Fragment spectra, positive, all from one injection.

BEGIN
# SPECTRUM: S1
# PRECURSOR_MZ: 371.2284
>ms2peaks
81.072(10)
87.044(28)
89.060(91) "C4H9O2+"
129.057(9)
133.086(100) "C6H13O3+"
134.094(6)
147.064(11)
161.135(6)
177.112(36) "C8H17O4+"
196.190(6)
205.046(9)
239.007(8)
311.229(7)
313.079(6)
350.396(6)
369.207(7)
369.354(6)
371.230(41) "C16H35O9+ (precursor)"
END
Best ion formula, uncertain: C16H35O9+. Confidence 0.89. Retention 113 s.

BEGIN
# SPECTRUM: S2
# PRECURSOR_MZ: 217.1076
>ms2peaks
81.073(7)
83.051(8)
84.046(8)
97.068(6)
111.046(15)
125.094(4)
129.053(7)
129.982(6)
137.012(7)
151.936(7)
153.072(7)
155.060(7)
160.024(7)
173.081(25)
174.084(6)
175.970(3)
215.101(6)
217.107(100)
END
Best ion formula, uncertain: C10H17O5+. Another ion of the same compound would help confirm this. Retention 104 s.

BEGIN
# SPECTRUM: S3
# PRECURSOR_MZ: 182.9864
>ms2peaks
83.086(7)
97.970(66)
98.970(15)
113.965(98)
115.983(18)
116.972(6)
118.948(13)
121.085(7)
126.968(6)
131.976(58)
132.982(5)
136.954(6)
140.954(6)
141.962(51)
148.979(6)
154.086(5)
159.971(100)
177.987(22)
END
Likely inorganic or metal-containing ion. Confidence 0.80. Retention 122 s.

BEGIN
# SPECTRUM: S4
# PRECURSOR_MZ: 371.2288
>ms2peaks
87.045(5) "C4H7O2+"
89.061(100) "C4H9O2+ (piece *CCOCCO)"
107.072(5)
129.054(7)
133.087(77) "C6H13O3+ (piece *CCOCCOCCO)"
134.089(11)
147.066(6) "C6H11O4+"
161.072(4)
177.113(41) "C8H17O4+ (piece *CCOCCOCCOCCO)"
221.140(9) "C10H21O5+ (piece *CCOCCOCCOCCOCCO)"
259.245(6)
283.179(6)
293.089(4)
303.036(4)
327.210(4)
369.177(5)
369.350(8)
371.229(28) "C16H35O9+ (precursor)"
END
Likely Octaethylene glycol, OCCOCCOCCOCCOCCOCCOCCOCCO (C16H34O9, [M+H]+). Class: Organooxygen compounds. Confidence 0.87. Retention 115 s.
Chance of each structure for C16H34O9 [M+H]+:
Octaethylene glycol, OCCOCCOCCOCCOCCOCCOCCOCCO 0.87
something else 0.13

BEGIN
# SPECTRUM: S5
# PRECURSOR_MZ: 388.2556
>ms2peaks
86.097(3)
87.045(4)
89.060(81) "C4H9O2+"
133.086(77) "C6H13O3+"
134.091(7)
135.117(4) "C10H15+"
177.113(56) "C8H17O4+"
178.120(4)
195.126(8)
221.148(8)
239.154(9)
283.172(6)
325.154(4)
327.197(7)
353.225(4)
371.227(100)
372.235(10)
388.250(7)
END
Composition C16H38NO9+; not identified further. Class: Organooxygen compounds. Confidence 0.99. Retention 116 s.

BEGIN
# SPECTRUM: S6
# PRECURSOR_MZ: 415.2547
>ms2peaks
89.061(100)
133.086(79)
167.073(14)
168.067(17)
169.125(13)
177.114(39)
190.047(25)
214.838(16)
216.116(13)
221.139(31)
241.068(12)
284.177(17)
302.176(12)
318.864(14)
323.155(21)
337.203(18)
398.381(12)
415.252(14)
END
Likely Nonaethylene glycol, OCCOCCOCCOCCOCCOCCOCCOCCOCCO (C18H38O10, [M+H]+). Retention 123 s.

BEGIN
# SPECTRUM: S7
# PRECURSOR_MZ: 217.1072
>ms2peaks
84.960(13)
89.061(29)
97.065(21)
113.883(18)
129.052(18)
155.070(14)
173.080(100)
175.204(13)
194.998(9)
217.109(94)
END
Low-mass fragments fit 97.065 C6H9O+. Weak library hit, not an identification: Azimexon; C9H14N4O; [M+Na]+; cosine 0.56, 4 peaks. Retention 114 s.

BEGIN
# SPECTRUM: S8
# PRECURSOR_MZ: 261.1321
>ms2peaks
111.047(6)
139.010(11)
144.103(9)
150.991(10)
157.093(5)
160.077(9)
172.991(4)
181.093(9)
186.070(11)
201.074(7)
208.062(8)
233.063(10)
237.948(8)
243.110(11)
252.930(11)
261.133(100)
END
Best ion formula, uncertain: C10H22NaO6+. Another ion of the same compound would help confirm this. Retention 120 s.

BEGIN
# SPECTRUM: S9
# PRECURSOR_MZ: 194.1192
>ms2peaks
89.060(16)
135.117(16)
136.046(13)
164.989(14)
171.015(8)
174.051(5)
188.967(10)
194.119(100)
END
Best ion formula, uncertain: C11H16NO2+. A better scan would help confirm this. Retention 109 s.

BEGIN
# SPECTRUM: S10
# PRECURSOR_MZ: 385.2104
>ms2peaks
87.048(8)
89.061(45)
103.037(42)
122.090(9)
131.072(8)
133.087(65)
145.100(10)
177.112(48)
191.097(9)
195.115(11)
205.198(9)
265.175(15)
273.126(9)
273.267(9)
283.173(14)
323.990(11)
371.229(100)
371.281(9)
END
Low-mass fragments fit 133.087 C6H13O3+, 89.061 C4H9O2+. Retention 121 s.

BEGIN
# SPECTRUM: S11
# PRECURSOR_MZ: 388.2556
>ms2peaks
87.044(5) "C4H7O2+"
89.061(81) "C4H9O2+ (piece *CCOCCO)"
90.064(6)
131.071(5) "C6H11O3+"
133.087(100) "C6H13O3+ (piece *CCOCCOCCO)"
134.091(13)
177.113(48) "C8H17O4+ (piece *CCOCCOCCOCCO)"
178.115(7)
195.126(5)
221.141(13)
239.156(8)
265.164(3)
283.177(12) "C12H27O7+ (piece *OCCOCCOCCOCCOCCOCCO)"
327.203(7) "C14H31O8+ (piece *OCCOCCOCCOCCOCCOCCOCCO)"
371.229(100) "C16H35O9+ (loss of NH3)"
372.230(26)
373.237(3)
388.259(7) "C16H38NO9+ (precursor)"
END
Likely Octaethylene glycol, OCCOCCOCCOCCOCCOCCOCCOCCO (C16H34O9, [M+NH4]+). Confidence 0.89. Retention 125 s.
Chance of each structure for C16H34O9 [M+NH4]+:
Octaethylene glycol, OCCOCCOCCOCCOCCOCCOCCOCCO 0.89
something else 0.11

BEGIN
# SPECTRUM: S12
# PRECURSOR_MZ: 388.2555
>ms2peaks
87.045(6) "C4H7O2+"
89.061(67) "C4H9O2+ (piece *CCOCCO)"
90.064(5)
91.075(4)
107.071(5) "C4H11O3+ (piece *OCCOCCO)"
133.087(100) "C6H13O3+ (piece *CCOCCOCCO)"
134.092(12)
177.113(61) "C8H17O4+ (piece *CCOCCOCCOCCO)"
178.116(6)
221.138(8)
239.157(5)
265.167(4)
283.174(9)
327.202(9) "C14H31O8+ (piece *OCCOCCOCCOCCOCCOCCOCCO)"
353.222(3)
371.229(87) "C16H35O9+ (loss of NH3)"
372.233(18)
388.257(4) "C16H38NO9+ (precursor)"
END
Likely Octaethylene glycol, OCCOCCOCCOCCOCCOCCOCCOCCO (C16H34O9, [M+NH4]+). Class: Organooxygen compounds. Confidence 0.89. Retention 124 s.
Chance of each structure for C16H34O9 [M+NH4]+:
Octaethylene glycol, OCCOCCOCCOCCOCCOCCOCCOCCO 0.89
something else 0.11

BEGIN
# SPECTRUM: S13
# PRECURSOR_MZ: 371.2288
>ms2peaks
87.043(12)
89.060(92) "C4H9O2+"
90.065(11)
97.104(6)
105.073(4)
107.070(5)
133.087(100) "C6H13O3+"
142.072(6)
147.118(7) "C11H15+"
160.089(6)
177.116(60)
221.138(10)
239.130(5) "C13H19O4+"
283.177(10) "C12H27O7+ (loss of C4H8O2)"
293.029(5)
327.208(7)
369.010(5)
371.228(35) "C16H35O9+ (precursor)"
END
Best ion formula, uncertain: C16H35O9+. A better scan would help confirm this. Confidence 0.87. Retention 115 s.

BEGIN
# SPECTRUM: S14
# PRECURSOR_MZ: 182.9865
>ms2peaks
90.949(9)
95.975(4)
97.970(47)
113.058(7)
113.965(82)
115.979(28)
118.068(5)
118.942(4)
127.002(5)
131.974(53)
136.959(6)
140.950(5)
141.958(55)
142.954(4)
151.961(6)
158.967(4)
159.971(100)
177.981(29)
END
Likely inorganic or metal-containing ion. Confidence 0.80. Retention 123 s.

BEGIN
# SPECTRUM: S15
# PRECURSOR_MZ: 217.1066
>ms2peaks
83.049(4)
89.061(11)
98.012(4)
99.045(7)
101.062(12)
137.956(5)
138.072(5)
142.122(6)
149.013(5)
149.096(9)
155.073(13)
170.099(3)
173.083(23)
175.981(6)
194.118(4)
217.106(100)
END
Best ion formula, uncertain: C9H14N4NaO+. Retention 115 s.

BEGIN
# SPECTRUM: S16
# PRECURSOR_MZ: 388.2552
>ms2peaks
82.924(7)
89.060(74) "C4H9O2+"
133.086(100) "C6H13O3+"
134.094(25)
136.938(7)
141.996(9)
161.015(7)
171.100(7)
177.113(42) "C8H17O4+"
199.999(7)
239.152(12) "C10H23O6+"
265.171(7)
284.178(7)
315.064(7)
327.202(10) "C14H31O8+ (loss of C2H7NO)"
371.227(86)
372.235(31)
388.257(7) "C16H38NO9+ (precursor)"
END
[M+NH4]+ of C16H34O9; best candidate, uncertain: Octaethylene glycol, OCCOCCOCCOCCOCCOCCOCCOCCO. A better scan would help confirm this. Confidence 0.61. Retention 115 s.
Chance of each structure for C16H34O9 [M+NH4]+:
Octaethylene glycol, OCCOCCOCCOCCOCCOCCOCCOCCO 0.61
something else 0.39

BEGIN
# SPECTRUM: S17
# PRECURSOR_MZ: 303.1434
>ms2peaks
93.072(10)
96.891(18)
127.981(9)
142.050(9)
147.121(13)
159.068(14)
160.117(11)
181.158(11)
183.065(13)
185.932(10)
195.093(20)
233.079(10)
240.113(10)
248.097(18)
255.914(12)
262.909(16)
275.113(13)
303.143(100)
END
Neutral losses: C2H4 to 275.113. Low-mass fragments fit 142.050 C6H8NO3+. Retention 109 s.

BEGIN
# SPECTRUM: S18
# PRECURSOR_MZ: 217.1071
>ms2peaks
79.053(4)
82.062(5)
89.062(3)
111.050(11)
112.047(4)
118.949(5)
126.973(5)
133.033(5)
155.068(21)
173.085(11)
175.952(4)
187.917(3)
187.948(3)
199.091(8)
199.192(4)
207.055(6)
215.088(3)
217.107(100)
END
Best ion formula, uncertain: C10H17O5+. The call may need more than this one scan. Retention 108 s.

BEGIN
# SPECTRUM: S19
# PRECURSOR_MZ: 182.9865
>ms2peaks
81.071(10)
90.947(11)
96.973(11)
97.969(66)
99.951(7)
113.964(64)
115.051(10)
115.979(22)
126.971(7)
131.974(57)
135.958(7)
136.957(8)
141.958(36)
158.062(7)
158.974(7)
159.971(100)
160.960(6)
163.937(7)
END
Likely inorganic or metal-containing ion. Confidence 0.80. Retention 124 s.

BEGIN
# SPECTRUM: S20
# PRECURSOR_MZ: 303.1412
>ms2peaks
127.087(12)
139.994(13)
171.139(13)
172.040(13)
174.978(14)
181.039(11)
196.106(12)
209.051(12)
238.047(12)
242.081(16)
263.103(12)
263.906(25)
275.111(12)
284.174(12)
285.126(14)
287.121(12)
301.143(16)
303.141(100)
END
Neutral losses: C2H4 to 275.111. Low-mass fragments fit 171.139 C10H19O2+. Retention 107 s.

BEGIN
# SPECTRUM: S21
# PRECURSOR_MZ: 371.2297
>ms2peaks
84.958(4)
89.061(100) "C4H9O2+"
112.090(4)
133.087(81) "C6H13O3+"
134.087(5)
175.157(4)
176.102(4)
177.113(33) "C8H17O4+"
178.114(4)
179.070(4)
183.015(4) "C4H7O8+"
221.143(5)
229.153(4)
243.212(4)
283.176(12)
284.861(7)
341.242(4)
371.230(31) "C16H35O9+ (precursor)"
END
[M+H]+ of C16H34O9; probably Octaethylene glycol, OCCOCCOCCOCCOCCOCCOCCOCCO or a near isomer. Confidence 0.80. Retention 114 s.
Chance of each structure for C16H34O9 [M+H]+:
Octaethylene glycol, OCCOCCOCCOCCOCCOCCOCCOCCO 0.40
something else 0.60

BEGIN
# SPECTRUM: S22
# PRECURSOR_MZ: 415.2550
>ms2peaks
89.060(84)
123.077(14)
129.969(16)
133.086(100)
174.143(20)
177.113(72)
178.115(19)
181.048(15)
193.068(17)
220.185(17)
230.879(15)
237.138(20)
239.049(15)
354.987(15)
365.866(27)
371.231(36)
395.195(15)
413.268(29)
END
Likely Nonaethylene glycol, OCCOCCOCCOCCOCCOCCOCCOCCOCCO (C18H38O10, [M+H]+). Retention 123 s.

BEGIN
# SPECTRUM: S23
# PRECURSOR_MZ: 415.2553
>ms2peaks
87.046(17)
89.060(89) "C4H9O2+ (piece *CCOCCO)"
90.068(11)
133.087(100) "C6H13O3+ (piece *CCOCCOCCO)"
154.038(9)
177.116(34)
187.120(9)
199.073(11)
207.090(10)
221.145(21)
225.895(12)
239.150(17) "C10H23O6+ (piece *OCCOCCOCCOCCOCCO)"
240.193(16)
288.927(9)
323.183(12)
371.243(22)
372.234(16)
413.279(24)
END
Likely Nonaethylene glycol, OCCOCCOCCOCCOCCOCCOCCOCCOCCO (C18H38O10, [M+H]+). Class: Organooxygen compounds. Confidence 0.81. Retention 124 s.
Chance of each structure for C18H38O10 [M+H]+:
Nonaethylene glycol, OCCOCCOCCOCCOCCOCCOCCOCCOCCO 0.81
OCCOCCOCCOCC(COCCO)COCCOCCOCCO 0.04
something else 0.15

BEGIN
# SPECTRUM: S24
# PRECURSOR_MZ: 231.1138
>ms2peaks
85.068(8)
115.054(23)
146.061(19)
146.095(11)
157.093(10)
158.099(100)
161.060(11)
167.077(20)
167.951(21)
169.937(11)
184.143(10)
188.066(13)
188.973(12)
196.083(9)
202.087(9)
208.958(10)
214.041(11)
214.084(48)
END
Composition C13H15N2O2+; not identified further. Some main peaks are unassigned, so the spectrum may be mixed. Retention 112 s.

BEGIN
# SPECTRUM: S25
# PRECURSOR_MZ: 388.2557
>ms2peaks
89.061(77) "C4H9O2+ (piece *CCOCCO)"
90.063(18)
133.086(69) "C6H13O3+ (piece *CCOCCOCCO)"
134.092(20)
148.053(8)
177.110(42)
221.133(9)
238.090(8)
259.065(9)
283.176(9) "C12H27O7+ (piece *OCCOCCOCCOCCOCCOCCO)"
301.087(8)
325.163(8)
327.208(14)
340.816(8)
371.229(100) "C16H35O9+ (loss of NH3)"
372.230(10)
373.223(7)
388.254(10) "C16H38NO9+ (precursor)"
END
Likely Octaethylene glycol, OCCOCCOCCOCCOCCOCCOCCOCCO (C16H34O9, [M+NH4]+). Confidence 0.83. Retention 116 s.
Chance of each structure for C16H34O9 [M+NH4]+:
Octaethylene glycol, OCCOCCOCCOCCOCCOCCOCCOCCO 0.83
something else 0.17

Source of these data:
Organism or sample type: Homo sapiens
MS platform: maXis
This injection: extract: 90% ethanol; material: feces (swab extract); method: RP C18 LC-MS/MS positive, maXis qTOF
Title: AMG 500 antibiotics 09222016
Accession: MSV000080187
